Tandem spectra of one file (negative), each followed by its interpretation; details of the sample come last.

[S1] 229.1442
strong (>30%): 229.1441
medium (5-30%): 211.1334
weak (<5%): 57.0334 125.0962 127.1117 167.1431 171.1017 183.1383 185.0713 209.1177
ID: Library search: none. Formula: undetermined. Mass differences fit H2O to 211.1334, CH2O2 to 183.1383. Energy setting: 27.5.

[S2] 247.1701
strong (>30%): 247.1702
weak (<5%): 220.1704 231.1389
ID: Likely formula C16H24O2 ([M-H]-, ion C16H23O2-). Energy setting: 27.5.

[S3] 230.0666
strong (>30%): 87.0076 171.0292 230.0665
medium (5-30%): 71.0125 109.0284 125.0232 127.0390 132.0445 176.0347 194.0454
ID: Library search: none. Formula: undetermined. Mass differences fit 2 H2O to 194.0454, 3 H2O to 176.0347. Energy setting: 27.5.

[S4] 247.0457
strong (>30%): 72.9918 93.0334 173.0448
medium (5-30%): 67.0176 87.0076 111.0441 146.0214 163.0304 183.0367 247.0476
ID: The ion is C9H11O8-. Energy setting: 27.5.

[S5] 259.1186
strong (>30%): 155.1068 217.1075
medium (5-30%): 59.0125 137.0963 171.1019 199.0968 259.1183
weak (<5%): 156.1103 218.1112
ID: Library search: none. Formula: undetermined. Mass differences fit C2H2O to 217.1075, C2H4O2 to 199.0968. Energy setting: 27.5.

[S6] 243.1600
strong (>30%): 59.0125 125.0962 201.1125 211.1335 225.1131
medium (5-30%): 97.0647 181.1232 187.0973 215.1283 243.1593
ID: Likely formula C13H24O4 ([M-H]-, ion C13H23O4-). Energy setting: 27.5.

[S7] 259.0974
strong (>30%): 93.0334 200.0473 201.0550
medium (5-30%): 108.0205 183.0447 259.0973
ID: Likely formula C15H16O4 ([M-H]-, ion C15H15O4-). Energy setting: 27.5.

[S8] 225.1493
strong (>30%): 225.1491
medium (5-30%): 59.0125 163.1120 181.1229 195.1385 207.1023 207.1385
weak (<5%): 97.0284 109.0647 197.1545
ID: The ion is C13H21O3-. Energy setting: 27.5.

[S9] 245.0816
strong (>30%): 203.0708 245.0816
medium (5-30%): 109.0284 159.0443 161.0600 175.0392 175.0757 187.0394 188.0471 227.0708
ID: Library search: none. Formula: undetermined. Mass differences fit H2O to 227.0708, C2H2O to 203.0708. Energy setting: 27.5.

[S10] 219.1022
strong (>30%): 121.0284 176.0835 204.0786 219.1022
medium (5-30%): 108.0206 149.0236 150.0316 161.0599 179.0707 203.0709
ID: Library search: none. Formula: undetermined. Low-mass fragments fit 150.0316 C6H4N3O2-, 108.0206 C4H2N3O-. Energy setting: 27.5.

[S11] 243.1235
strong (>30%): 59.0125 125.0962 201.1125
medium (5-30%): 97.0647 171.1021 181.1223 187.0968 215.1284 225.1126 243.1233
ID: The ion is C12H19O5-. Energy setting: 27.5.

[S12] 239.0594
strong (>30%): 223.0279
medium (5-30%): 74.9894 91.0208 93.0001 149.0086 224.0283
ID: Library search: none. Ranked ion formulas (unconfirmed): C11H12ClN2O2- (36% of fragment height). Energy setting: 27.5.

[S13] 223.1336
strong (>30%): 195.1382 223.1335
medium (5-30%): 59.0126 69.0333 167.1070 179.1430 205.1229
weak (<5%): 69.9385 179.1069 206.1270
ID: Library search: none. Formula: undetermined. Mass differences fit H2O to 205.1229, CO to 195.1382, CO2 to 179.1430. Energy setting: 27.5.

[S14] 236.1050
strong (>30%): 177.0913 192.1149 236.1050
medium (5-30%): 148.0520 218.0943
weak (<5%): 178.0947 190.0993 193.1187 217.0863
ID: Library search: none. Formula: undetermined. Mass differences fit H2O to 218.0943, CO2 to 192.1149. Energy setting: 27.5.

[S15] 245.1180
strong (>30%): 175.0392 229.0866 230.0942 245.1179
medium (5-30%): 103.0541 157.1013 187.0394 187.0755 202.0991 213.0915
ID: Likely formula C15H18O3 ([M-H]-, ion C15H17O3-). Energy setting: 27.5.

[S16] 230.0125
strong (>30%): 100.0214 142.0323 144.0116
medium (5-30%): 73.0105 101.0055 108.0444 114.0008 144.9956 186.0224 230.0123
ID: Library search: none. Formula: undetermined. Mass differences fit CO2 to 186.0224, C3H2O3 to 144.0116. Energy setting: 27.5.

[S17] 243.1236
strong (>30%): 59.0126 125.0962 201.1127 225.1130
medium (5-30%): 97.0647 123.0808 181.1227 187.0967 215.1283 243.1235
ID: The ion is C12H19O5-. Energy setting: 27.5.

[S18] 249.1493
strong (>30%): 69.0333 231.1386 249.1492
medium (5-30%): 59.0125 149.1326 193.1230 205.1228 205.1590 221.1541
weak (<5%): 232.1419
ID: Best ion formula, uncertain: C15H21O3-. This spectrum alone may not be enough to confirm it. Energy setting: 27.5.

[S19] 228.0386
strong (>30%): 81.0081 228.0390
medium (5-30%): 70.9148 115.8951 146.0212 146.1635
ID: Likely Flonicamid, N#CCNC(=O)c1cnccc1C(F)(F)F (C9H6F3N3O, [M-H]-). Energy setting: 27.5.

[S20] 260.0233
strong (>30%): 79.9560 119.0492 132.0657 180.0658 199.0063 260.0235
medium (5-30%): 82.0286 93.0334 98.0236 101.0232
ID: Best ion formula, uncertain: C9H10NO6S-. This spectrum alone may not be enough to confirm it. Energy setting: 27.5.

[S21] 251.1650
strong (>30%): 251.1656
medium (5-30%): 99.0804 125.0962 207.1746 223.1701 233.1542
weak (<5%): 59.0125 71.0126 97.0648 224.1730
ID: Likely formula C15H24O3 ([M-H]-, ion C15H23O3-). Energy setting: 27.5.

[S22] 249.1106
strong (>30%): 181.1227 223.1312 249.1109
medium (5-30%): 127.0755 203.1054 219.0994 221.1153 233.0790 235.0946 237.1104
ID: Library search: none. Formula: undetermined. Mass differences fit CO to 221.1153, CH2O to 219.0994, CH2O2 to 203.1054. Energy setting: 27.5.

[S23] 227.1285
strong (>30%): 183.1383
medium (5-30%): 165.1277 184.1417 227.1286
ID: Best ion formula, uncertain: C12H19O4-. This spectrum alone may not be enough to confirm it. Energy setting: 27.5.

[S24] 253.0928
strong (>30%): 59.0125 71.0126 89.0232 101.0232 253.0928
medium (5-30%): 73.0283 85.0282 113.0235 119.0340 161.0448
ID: Best ion formula, uncertain: C9H17O8-. This spectrum alone may not be enough to confirm it. Energy setting: 27.5.

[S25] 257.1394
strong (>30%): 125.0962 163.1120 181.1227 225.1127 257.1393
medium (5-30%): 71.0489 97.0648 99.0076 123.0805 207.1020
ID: Best ion formula, uncertain: C13H21O5-. This spectrum alone may not be enough to confirm it. Energy setting: 27.5.

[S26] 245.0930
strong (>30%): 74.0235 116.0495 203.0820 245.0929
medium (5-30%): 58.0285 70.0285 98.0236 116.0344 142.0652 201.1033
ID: Best ion formula, uncertain: C13H13N2O3-. This spectrum alone may not be enough to confirm it. Energy setting: 27.5.

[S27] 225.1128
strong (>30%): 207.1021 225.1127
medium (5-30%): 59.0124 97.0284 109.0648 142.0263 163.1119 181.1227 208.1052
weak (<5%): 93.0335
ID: Best ion formula, uncertain: C12H17O4-. This spectrum alone may not be enough to confirm it. Energy setting: 27.5.

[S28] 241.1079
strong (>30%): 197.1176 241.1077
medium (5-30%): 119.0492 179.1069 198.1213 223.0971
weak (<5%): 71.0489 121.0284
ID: Best ion formula, uncertain: C12H17O5-. This spectrum alone may not be enough to confirm it. Energy setting: 27.5.

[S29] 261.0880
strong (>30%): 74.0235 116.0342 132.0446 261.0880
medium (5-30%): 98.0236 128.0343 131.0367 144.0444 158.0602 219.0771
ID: Best ion formula, uncertain: C13H13N2O4-. This spectrum alone may not be enough to confirm it. Energy setting: 27.5.

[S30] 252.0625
strong (>30%): 59.0125 138.0663 208.0722 [C9H10N3O3- (loss of CO2)]
medium (5-30%): 71.0126 81.0446 89.0232 101.0234 107.0604 113.0232 [C3H3N3O2-•] 252.0629 [C10H10N3O5- precursor]
ID: Best ion formula, uncertain: C10H10N3O5-. Energy setting: 27.5.

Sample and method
Source given for the study: Artocarpus heterophyllus
Mass spectrometer: Q Exactive
Data set: Reference metabolome of Artocarpus heterophyllus, several tissues, redundant spectra removed
